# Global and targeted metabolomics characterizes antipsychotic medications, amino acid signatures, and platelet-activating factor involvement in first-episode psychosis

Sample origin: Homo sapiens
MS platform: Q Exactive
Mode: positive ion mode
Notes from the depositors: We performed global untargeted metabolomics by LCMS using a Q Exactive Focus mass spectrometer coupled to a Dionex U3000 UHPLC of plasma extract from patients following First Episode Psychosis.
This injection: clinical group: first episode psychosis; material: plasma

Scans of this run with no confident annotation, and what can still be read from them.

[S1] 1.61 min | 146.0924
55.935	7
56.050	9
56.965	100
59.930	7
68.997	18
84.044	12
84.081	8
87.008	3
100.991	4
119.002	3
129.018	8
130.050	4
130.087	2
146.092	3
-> Best ion formula, uncertain: C5H12N3O2+. Another ion of the same compound would help confirm this. Much of the strong signal is not assigned to this ion.

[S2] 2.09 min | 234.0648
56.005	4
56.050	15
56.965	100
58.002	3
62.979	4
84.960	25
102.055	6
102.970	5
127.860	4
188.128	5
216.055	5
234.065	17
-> Low-mass fragments fit 102.055 C4H8NO2+, 56.050 C3H6N+. No confident formula. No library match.

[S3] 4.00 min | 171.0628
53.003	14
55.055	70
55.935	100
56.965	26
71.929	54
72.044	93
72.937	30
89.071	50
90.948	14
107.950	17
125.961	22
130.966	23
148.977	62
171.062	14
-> Best ion formula, uncertain: C6H12NaO4+. The call may need more than this one scan. Much of the strong signal is not assigned to this ion.
